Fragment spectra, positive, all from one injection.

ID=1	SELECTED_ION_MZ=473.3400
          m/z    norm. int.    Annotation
       81.074             3
       89.060            19
       90.063             3
      109.099             3
      133.085            31
      134.087             4
      177.113            12
      199.125             6
      221.138             7
      222.143             3
      296.191             3
      311.295           100 C20H39O2+ (C11H7Na lost)
      312.297            23
      471.335             7
Annotation: [M+Na]+ of C31H46O2; a weak lead is Phylloquinone, CC(=CCC1=C(C)C(=O)c2ccccc2C1=O)CCCC(C)CCCC(C)CCCC(C)C or something close to it. This scan alone may not settle the call. Elutes at 7.9 min.
Ranked candidates for C31H46O2 [M+Na]+: 54% Phylloquinone, CC(=CCC1=C(C)C(=O)c2ccccc2C1=O)CCCC(C)CCCC(C)CCCC(C)C; 46% something else

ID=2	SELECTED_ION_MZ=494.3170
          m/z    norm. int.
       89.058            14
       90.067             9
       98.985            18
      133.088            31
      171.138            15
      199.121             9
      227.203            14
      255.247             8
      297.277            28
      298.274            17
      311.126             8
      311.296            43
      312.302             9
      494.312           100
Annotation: No formula scored well. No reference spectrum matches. Elutes at 7.8 min.

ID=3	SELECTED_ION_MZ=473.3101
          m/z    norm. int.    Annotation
       89.059             6     C4H9O2+
      109.105             3
      131.074             3
      133.086            12    C6H13O3+
      177.112             5    C8H17O4+
      178.116             4
      187.793             3
      199.117             3
      283.277             3
      311.293            31 C20H39O2+ (C5H6O6 lost)
      312.301            16
      444.042             4
      471.334             5
      473.308           100 C25H45O8+ precursor
Annotation: Ion formula probably C25H45O8+. This scan alone may not settle the call. Elutes at 7.9 min.

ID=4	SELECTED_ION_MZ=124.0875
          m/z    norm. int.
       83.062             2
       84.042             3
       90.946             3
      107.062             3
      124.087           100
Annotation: The ion is C6H10N3+. This scan alone may not settle the call. Elutes at 7.8 min.

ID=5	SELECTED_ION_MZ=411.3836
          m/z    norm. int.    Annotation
       81.071             2
       95.084             2
      103.072             2
      109.101           100      C8H13+
      110.106             6
      113.128             2
      127.112            13     C8H15O+
      128.113             3
      225.222             2
      267.261             5
      286.284             2
      390.813             2
      393.371             4
      394.386             4
Annotation: C26H51O3+; most likely C26H50O3 as [M+H]+. No structure assigned. This scan alone may not settle the call. Elutes at 8.3 min.

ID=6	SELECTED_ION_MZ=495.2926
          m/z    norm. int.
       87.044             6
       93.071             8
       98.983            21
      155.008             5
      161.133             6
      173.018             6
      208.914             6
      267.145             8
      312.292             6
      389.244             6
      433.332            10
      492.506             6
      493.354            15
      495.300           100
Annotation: Low-mass fragments fit 161.133 C12H17+, 87.044 C4H7O2+. No formula scored well. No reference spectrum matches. Elutes at 8.3 min.

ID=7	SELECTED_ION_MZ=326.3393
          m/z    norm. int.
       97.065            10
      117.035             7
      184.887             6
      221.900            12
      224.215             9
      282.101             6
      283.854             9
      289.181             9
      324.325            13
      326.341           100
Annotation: Ion formula probably C21H44NO+. This scan alone may not settle the call. Elutes at 8.3 min.

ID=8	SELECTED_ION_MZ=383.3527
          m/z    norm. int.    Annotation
       81.071             5       C6H9+
       83.087             9
      108.969             7
      109.102           100      C8H13+
      127.112            12     C8H15O+
      132.101             8
      140.083             5
      239.242             8
      285.223             4
      322.315             5
      338.308             8
      338.333            11
      381.302            19
      383.351             9 C24H47O3+ precursor
Annotation: Ion formula probably C24H47O3+. This scan alone may not settle the call. Elutes at 7.8 min.

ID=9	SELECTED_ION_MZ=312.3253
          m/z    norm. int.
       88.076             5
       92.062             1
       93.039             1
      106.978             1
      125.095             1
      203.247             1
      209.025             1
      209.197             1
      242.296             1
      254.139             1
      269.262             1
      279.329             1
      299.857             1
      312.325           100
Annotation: The ion is C20H42NO+. This scan alone may not settle the call. Elutes at 8.0 min.

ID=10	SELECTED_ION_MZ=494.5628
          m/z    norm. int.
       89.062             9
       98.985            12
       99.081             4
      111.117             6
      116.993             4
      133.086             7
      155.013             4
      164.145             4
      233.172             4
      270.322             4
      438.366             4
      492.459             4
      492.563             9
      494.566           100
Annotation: Ion formula probably C34H72N+. This scan alone may not settle the call. Elutes at 8.2 min.

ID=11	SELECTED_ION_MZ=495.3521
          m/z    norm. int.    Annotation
       87.043             4
       89.060            19
       95.085             2
      124.081             4
      133.086            19
      155.100             4
      177.112            20
      221.139             6
      265.161             2
      267.267             3
      301.804             2
      311.294           100 C20H39O2+ (C4H13N2O4P lost)
      312.298            21
      353.222             2
Annotation: Ion formula probably C24H52N2O6P+. This scan alone may not settle the call. Elutes at 7.9 min.

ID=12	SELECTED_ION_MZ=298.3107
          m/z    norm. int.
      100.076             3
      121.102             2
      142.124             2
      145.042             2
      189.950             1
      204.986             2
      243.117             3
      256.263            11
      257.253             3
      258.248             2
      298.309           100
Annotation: C19H40NO+; most likely C19H39NO as [M+H]+. No structure assigned. Elutes at 7.9 min.

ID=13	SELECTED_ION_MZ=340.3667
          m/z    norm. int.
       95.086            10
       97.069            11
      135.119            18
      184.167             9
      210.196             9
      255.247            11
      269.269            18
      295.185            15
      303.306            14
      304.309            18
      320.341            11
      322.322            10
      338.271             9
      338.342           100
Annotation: Low-mass fragments fit 95.086 C7H11+. No formula scored well. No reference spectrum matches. Elutes at 8.5 min.

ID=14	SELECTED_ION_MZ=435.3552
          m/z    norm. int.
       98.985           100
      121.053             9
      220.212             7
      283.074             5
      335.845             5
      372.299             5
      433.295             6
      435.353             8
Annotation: Ion formula probably C24H48N2NaO3+. This scan alone may not settle the call. Elutes at 7.8 min.

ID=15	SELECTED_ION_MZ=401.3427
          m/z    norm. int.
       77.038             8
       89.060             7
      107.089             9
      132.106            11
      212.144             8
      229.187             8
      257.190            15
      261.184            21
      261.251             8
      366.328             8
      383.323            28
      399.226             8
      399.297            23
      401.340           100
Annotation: Ion formula probably C27H45O2+. This scan alone may not settle the call. Elutes at 8.1 min.

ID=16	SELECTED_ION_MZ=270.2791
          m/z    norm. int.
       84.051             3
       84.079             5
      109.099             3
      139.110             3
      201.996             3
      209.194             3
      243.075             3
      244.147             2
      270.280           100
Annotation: The ion is C17H36NO+. This scan alone may not settle the call. Elutes at 8.1 min.

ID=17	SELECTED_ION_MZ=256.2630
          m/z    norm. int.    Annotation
       83.085            12 C6H11+ (C10H23NO lost)
       85.066             3 C5H9O+ (C11H25N lost)
       97.098             2
      121.102             2
      213.238             2
      240.260             2
      256.263           100 C16H34NO+ precursor
Annotation: Ion formula probably C16H34NO+. Elutes at 7.9 min.

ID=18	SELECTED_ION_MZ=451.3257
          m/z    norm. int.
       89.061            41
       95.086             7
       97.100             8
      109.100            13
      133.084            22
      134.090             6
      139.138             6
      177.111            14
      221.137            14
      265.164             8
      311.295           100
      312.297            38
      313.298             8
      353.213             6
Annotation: Low-mass fragments fit 109.100 C8H13+, 97.100 C7H13+, 95.086 C7H11+. No formula scored well. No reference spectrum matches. Elutes at 7.9 min.

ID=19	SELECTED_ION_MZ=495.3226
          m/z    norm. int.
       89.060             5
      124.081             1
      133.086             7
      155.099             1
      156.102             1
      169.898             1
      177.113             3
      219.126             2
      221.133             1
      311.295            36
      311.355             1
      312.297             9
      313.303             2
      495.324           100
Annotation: Low-mass fragments fit 133.086 C6H13O3+, 89.060 C4H9O2+. Commonly read as 133.086 (polyethylene glycol unit), though other structures fit. No formula scored well. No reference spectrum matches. Elutes at 7.9 min.

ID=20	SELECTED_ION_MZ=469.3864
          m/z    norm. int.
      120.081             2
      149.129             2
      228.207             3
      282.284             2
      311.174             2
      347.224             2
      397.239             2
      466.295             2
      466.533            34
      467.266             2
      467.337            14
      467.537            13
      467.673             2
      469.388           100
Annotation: Ion formula probably C26H54NaO5+. This ion alone may not settle the call. Elutes at 8.5 min.

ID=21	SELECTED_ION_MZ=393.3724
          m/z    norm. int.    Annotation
       79.057             7
       91.056             7
       95.087             8
      109.100           100      C8H13+
      109.121             8
      149.023            55
      150.025             8
      167.028            11
      229.015             7
      249.081             5
      254.110             5
      267.263             5
      375.185             4
      393.367             5 C26H49O2+ precursor
Annotation: Ion formula probably C26H49O2+. This scan alone may not settle the call. Elutes at 8.4 min.

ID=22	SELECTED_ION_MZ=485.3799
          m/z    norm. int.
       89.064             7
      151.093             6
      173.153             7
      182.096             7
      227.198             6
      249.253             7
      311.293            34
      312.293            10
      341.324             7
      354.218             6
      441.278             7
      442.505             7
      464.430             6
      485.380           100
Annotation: Ion formula probably C28H53O6+. This scan alone may not settle the call. Elutes at 7.9 min.

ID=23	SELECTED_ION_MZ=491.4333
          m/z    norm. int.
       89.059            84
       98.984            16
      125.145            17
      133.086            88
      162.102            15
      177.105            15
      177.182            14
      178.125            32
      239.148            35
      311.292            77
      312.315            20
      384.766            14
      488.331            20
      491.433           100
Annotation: The ion is C28H59O6+. This scan alone may not settle the call. Elutes at 8.5 min.

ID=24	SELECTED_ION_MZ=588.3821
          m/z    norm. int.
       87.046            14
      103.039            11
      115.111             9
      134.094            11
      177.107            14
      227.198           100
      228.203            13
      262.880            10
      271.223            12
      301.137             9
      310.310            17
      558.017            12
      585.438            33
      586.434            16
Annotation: Low-mass fragments fit 103.039 C4H7O3+. No formula scored well. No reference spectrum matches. Elutes at 8.5 min.

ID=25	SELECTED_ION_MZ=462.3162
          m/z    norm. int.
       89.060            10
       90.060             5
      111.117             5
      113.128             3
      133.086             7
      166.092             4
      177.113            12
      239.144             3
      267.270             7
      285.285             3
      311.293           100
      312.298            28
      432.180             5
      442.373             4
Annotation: Low-mass fragments fit 133.086 C6H13O3+, 111.117 C8H15+, 89.060 C4H9O2+. No formula scored well. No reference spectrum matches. Elutes at 7.9 min.

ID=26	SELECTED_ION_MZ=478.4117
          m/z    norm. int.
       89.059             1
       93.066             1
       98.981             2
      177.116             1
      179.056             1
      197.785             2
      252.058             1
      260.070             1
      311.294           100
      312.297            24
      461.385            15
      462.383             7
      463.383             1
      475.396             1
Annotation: The ion is C26H56NO6+. Much of the strong signal is not assigned to this ion. Elutes at 8.1 min.

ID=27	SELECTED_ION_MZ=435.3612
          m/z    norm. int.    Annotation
       84.032             6
       98.957             4
       98.984           100      H4O4P+
      116.994            21
      133.101             5     C10H13+
      198.991             4
      214.987             6
      239.155             6
      247.007             6
      274.021             6
      397.199             4
      415.248             3
      433.231             3
      433.302             7
Annotation: Tentatively Tris(2-ethylhexyl)phosphate, CCCCC(CC)COP(=O)(OCC(CC)CCCC)OCC(CC)CCCC (C24H51O4P, [M+H]+). Likely class: Organic phosphoric acids and derivatives. Elutes at 8.3 min.
Ranked candidates for C24H51O4P [M+H]+: 65% Tris(2-ethylhexyl)phosphate, CCCCC(CC)COP(=O)(OCC(CC)CCCC)OCC(CC)CCCC; 5% dodecyl dihexyl phosphate, CCCCCCCCCCCCOP(=O)(OCCCCCC)OCCCCCC; 30% something else

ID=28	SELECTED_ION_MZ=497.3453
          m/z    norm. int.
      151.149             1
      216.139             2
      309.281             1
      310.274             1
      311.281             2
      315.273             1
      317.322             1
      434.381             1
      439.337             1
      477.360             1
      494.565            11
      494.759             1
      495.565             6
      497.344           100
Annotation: Ion formula probably C28H49O7+. This scan alone may not settle the call. Elutes at 8.0 min.

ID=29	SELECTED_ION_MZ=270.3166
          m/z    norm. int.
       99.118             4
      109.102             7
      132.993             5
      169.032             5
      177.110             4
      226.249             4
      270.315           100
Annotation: Ion formula probably C18H40N+. This scan alone may not settle the call. Elutes at 8.4 min.

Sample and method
Organism: Homo sapiens
Acquired on: maXis impact HD
Preparation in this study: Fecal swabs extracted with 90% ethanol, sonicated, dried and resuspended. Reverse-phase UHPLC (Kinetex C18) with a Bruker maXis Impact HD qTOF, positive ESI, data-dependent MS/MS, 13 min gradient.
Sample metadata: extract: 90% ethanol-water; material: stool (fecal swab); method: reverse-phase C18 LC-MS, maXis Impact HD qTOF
Project: American Gut Phase 1 - Metabolomics
Accession: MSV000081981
